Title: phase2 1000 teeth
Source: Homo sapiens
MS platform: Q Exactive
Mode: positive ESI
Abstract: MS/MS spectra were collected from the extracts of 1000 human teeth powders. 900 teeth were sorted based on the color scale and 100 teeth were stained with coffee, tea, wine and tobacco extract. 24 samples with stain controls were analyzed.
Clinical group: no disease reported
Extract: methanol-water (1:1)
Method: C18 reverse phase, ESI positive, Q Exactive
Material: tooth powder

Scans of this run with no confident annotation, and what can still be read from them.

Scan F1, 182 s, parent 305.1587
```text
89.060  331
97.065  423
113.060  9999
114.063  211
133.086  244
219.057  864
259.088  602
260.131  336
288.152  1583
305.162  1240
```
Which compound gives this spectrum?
Ion formula probably C14H25O7+.

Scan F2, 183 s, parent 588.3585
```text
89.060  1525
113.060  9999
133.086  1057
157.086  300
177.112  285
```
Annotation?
Tentatively C=C(C)C(=O)OCCOCCOCCOCCOCCOCCOCCOCCOCCOCCOCCO (C26H50O13, [M+NH4]+).
Candidates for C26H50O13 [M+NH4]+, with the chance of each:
- C=C(C)C(=O)OCCOCCOCCOCCOCCOCCOCCOCCOCCOCCOCCO, p=0.69
- none of these, p=0.31

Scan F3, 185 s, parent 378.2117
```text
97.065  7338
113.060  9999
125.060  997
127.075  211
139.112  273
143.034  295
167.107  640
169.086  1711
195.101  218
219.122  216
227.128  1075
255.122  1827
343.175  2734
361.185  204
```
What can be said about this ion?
Precursor loses H2O + NH3 to 343.175. Ion formula probably C17H32NO8+. A better scan would help confirm this.

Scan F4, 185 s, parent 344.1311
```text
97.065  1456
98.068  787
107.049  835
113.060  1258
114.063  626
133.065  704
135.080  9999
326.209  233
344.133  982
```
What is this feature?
Ion formula probably C13H23NNaO8+. This ion alone may not settle the call.

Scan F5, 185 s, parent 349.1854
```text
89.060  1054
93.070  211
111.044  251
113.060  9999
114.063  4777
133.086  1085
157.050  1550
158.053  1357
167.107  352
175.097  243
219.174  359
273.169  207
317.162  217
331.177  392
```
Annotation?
Ion formula probably C17H25N4O4+. A better scan would help confirm this.

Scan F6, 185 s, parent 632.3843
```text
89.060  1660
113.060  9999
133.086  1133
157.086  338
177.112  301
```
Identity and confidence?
Tentatively C=C(C)C(=O)OCCOCCOCCOCCOCCOCCOCCOCCOCCOCCOCCOCCO (C28H54O14, [M+NH4]+).
Candidates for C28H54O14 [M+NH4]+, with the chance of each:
- C=C(C)C(=O)OCCOCCOCCOCCOCCOCCOCCOCCOCCOCCOCCOCCO, p=0.62
- none of these, p=0.38

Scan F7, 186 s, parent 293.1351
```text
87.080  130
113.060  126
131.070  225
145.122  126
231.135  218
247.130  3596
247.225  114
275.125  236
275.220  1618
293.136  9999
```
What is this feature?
Precursor loses CH2O2 to 247.130. Ion formula probably C14H22NaO5+. This ion alone may not settle the call.

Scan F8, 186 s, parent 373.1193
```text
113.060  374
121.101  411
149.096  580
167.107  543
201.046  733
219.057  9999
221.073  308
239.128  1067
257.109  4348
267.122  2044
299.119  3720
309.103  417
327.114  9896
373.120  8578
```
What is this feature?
Precursor loses CH2O2 to 327.114, C2H2O3 to 299.119. Low-mass fragments fit 149.096 C10H13O+. Formula candidates: C20H22O5P+ 0.86; C21H22ClO4+ 0.13. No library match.
